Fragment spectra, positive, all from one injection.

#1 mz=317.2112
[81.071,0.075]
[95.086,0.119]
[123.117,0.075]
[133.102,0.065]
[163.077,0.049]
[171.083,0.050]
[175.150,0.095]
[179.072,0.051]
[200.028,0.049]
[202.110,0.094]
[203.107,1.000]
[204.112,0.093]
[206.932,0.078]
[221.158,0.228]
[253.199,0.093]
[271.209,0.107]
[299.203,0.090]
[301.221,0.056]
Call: Candidate ion formulas, none certain: C20H29O3+, score 0.60. If C20H29O3+: fragment formulas: 203.107 C13H15O2+, 123.117 C9H15+, 95.086 C7H11+, 81.071 C6H9+. It comes off at 4.0 min.

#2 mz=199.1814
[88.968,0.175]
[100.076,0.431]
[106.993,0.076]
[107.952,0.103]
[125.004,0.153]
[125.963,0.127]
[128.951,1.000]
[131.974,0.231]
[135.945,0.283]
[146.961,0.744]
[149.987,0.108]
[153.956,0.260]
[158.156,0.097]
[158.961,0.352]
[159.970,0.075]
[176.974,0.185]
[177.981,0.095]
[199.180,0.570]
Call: Tentative composition C11H23N2O+. This spectrum alone may not be enough to confirm it. Some main peaks are unassigned, so the spectrum may be mixed. It comes off at 4.2 min.

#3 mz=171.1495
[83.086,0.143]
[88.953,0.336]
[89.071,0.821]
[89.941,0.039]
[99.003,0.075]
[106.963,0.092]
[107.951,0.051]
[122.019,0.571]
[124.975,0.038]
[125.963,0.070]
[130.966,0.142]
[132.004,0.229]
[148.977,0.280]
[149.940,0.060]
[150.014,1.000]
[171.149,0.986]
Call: Tentative composition C9H19N2O+. May be an in-source fragment. Some main peaks are unassigned, so the spectrum may be mixed. It comes off at 4.1 min.

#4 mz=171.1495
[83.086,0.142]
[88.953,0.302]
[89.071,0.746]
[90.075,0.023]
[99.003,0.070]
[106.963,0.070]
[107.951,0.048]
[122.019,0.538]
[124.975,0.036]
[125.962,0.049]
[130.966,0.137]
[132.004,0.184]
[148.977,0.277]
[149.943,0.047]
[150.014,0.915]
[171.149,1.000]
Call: Tentative composition C9H19N2O+. This spectrum alone may not be enough to confirm it. Some main peaks are unassigned, so the spectrum may be mixed. It comes off at 4.2 min.

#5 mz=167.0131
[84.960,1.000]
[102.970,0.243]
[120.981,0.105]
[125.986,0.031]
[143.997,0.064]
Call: Likely inorganic or metal-containing ion. It comes off at 4.2 min.

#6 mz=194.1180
[107.049,0.040] <C7H7O+ (C4H9NO lost)>
[109.959,0.014]
[113.964,0.109]
[131.974,0.055]
[135.044,0.589] <C8H7O2+ (C3H9N lost)>
[136.047,0.056]
[149.961,0.016]
[150.055,0.074] <C8H8NO2+ (C3H8 lost)>
[172.977,0.012]
[178.050,0.107]
[194.117,1.000] <precursor>
Call: Ion C11H16NO2+, likely [M+H]+ of C11H15NO2; structure open. It comes off at 4.0 min.

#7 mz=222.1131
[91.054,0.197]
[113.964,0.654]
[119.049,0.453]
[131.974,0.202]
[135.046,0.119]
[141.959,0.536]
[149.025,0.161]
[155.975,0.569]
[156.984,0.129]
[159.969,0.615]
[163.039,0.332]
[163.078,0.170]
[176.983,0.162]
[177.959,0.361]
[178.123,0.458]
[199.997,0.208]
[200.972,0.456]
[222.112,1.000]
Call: Tentative composition C12H16NO3+. A better scan would help confirm this. Some main peaks are unassigned, so the spectrum may be mixed. It comes off at 3.9 min.

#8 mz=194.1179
[89.060,0.012]
[107.049,0.034] <C7H7O+ (C4H9NO lost)>
[109.959,0.013]
[113.964,0.101]
[131.974,0.065]
[135.044,0.531] <C8H7O2+ (C3H9N lost)>
[136.047,0.050]
[149.961,0.014]
[150.055,0.062] <C8H8NO2+ (C3H8 lost)>
[178.050,0.091]
[194.118,1.000] <precursor>
Call: Ion C11H16NO2+, likely [M+H]+ of C11H15NO2; structure open. It comes off at 4.1 min.

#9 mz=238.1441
[109.065,0.041] <C7H9O+>
[136.112,0.045] <C9H14N+>
[137.096,0.033]
[178.123,1.000] <C11H16NO+ (C2H4O2 lost)>
[179.126,0.143]
[238.144,0.830] <precursor>
Call: Ion C13H20NO3+, likely [M+H]+ of C13H19NO3; structure open. It comes off at 4.1 min.

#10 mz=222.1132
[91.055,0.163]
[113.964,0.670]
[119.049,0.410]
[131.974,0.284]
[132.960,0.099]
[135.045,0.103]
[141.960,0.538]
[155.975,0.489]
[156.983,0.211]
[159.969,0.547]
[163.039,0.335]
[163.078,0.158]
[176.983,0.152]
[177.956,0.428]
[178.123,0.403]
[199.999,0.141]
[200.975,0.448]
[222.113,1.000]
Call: Tentative composition C12H16NO3+. A better scan would help confirm this. Some main peaks are unassigned, so the spectrum may be mixed. It comes off at 4.0 min.

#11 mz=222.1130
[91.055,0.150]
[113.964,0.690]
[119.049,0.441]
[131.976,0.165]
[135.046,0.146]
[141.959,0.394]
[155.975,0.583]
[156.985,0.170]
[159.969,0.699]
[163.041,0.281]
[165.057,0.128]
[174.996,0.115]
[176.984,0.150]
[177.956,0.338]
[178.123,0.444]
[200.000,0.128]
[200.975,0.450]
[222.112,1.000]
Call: Tentative composition C12H16NO3+. A better scan would help confirm this. Some main peaks are unassigned, so the spectrum may be mixed. It comes off at 4.2 min.

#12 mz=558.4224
[99.081,0.043] <C6H11O+>
[101.097,0.037]
[115.077,0.114]
[117.091,1.000] <C6H13O2+>
[118.096,0.063]
[175.133,0.397] <C9H19O3+>
[176.139,0.049]
[233.174,0.135] <C12H25O4+>
[234.180,0.022]
[447.350,0.078]
[448.358,0.040]
Call: Tentatively PPG (9), CC(O)COC(C)COC(C)COC(C)COC(C)COC(C)COC(C)COC(C)COC(C)CO (C27H56O10, [M+NH4]+). Likely class: Organooxygen compounds. It comes off at 4.2 min.
Structure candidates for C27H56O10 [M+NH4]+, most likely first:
  PPG (9), CC(O)COC(C)COC(C)COC(C)COC(C)COC(C)COC(C)COC(C)COC(C)CO: 0.67
  not listed: 0.33

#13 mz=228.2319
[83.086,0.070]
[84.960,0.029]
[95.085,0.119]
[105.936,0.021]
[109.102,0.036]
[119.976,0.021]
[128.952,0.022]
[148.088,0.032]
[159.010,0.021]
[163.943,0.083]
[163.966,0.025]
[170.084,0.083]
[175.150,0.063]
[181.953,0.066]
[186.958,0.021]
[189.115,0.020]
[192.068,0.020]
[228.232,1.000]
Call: Tentative composition C14H30NO+. A better scan would help confirm this. It comes off at 4.2 min.

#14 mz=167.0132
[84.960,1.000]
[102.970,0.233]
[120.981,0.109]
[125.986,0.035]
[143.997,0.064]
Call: Likely inorganic or metal-containing ion. It comes off at 4.0 min.

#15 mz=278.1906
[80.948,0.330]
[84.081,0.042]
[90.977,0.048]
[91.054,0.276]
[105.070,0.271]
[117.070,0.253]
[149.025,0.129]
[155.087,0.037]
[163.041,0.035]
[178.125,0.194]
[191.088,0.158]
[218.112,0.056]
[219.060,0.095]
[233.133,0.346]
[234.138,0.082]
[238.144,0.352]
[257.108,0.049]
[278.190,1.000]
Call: Ion formula C20H24N+; adduct and structure open. It comes off at 4.1 min.

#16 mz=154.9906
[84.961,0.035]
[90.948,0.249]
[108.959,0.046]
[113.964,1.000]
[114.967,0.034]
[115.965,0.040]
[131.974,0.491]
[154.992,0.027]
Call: Likely inorganic or metal-containing ion. It comes off at 4.1 min.

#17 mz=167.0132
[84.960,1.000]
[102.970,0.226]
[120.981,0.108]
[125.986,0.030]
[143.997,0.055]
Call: Likely inorganic or metal-containing ion. It comes off at 4.3 min.

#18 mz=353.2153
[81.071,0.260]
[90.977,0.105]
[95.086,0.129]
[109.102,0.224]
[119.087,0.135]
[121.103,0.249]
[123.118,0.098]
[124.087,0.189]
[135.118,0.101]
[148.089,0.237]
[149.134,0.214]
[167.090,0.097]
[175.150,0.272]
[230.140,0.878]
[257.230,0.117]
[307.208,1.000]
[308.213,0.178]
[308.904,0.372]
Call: By mass alone: 135.118 C10H15+. It comes off at 4.0 min.

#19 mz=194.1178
[107.049,0.045] <C7H7O+ (C4H9NO lost)>
[109.102,0.016]
[113.964,0.103]
[131.974,0.048]
[135.044,0.580] <C8H7O2+ (C3H9N lost)>
[136.047,0.054]
[149.962,0.017]
[150.055,0.084] <C8H8NO2+ (C3H8 lost)>
[178.050,0.094]
[194.118,1.000] <precursor>
Call: Ion C11H16NO2+, likely [M+H]+ of C11H15NO2; structure open. It comes off at 4.2 min.

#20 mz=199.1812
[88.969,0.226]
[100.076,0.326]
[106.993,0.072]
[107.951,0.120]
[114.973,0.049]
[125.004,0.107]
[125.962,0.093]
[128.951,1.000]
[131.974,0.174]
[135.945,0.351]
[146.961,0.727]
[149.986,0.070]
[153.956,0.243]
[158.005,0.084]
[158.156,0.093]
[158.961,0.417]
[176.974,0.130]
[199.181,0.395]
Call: Tentative composition C11H23N2O+. This ion alone may not settle the call. Some main peaks are unassigned, so the spectrum may be mixed. It comes off at 4.2 min.

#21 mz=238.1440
[81.071,0.039]
[89.061,0.101]
[95.086,0.049] <C7H11+>
[103.076,0.036]
[105.035,0.045]
[109.065,0.030]
[109.102,0.047]
[119.087,0.027]
[121.102,0.035]
[123.081,0.036]
[136.113,0.041]
[137.097,0.031]
[163.076,0.049] <C10H11O2+ (C3H9NO lost)>
[174.993,0.035]
[178.123,1.000] <C11H16NO+ (C2H4O2 lost)>
[179.129,0.125]
[193.004,0.029]
[238.144,0.698] <precursor>
Call: Ion formula C13H20NO3+; adduct and structure open. A better scan would help confirm this. It comes off at 4.2 min.

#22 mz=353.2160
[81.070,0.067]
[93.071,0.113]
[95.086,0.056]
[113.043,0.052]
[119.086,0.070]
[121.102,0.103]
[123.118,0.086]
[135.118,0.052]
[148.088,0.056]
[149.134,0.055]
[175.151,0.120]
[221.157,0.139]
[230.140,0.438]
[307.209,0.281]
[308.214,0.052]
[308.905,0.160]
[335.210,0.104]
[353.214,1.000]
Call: Ion formula C20H33O3S+; adduct and structure open. A better scan would help confirm this. It comes off at 4.2 min.

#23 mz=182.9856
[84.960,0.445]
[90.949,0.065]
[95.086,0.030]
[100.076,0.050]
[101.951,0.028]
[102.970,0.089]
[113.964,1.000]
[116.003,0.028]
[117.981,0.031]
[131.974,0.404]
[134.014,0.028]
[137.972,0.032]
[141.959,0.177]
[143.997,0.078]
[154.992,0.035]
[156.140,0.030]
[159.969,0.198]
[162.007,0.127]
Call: Likely inorganic or metal-containing ion. It comes off at 4.1 min.

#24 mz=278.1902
[80.948,0.176]
[84.082,0.068] <C5H10N+>
[91.054,0.299] <C7H7+>
[105.070,0.272] <C8H9+>
[109.066,0.043]
[117.070,0.251] <C9H9+>
[121.102,0.074]
[123.081,0.091]
[149.025,0.083]
[155.088,0.061]
[191.086,0.134] <C15H11+ (C5H13N lost)>
[205.104,0.051]
[231.175,0.134]
[233.132,0.397] <C18H17+ (C2H7N lost)>
[234.136,0.098]
[257.106,0.113]
[275.119,0.043]
[278.190,1.000] <precursor>
Call: Ion formula C20H24N+; adduct and structure open. Likely class: Dibenzocycloheptenes. A better scan would help confirm this. It comes off at 4.0 min.

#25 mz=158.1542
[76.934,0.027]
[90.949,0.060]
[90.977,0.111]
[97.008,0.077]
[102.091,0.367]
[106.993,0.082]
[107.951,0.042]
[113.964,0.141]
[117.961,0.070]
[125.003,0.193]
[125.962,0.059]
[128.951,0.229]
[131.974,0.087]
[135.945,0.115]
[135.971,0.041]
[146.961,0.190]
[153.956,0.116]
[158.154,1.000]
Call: Tentative composition C9H20NO+. It comes off at 4.1 min.

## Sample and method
Organism or sample type: Zea mays with Bacillus subtilis
Acquired on: Q-Exactive
Preparation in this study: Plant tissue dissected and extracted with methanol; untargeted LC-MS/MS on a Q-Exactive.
Sample metadata: material: corn plant tissue; treatment: Bacillus subtilis inoculation; extract: methanol
Study: Corn-Bacillus Interaction V
Accession: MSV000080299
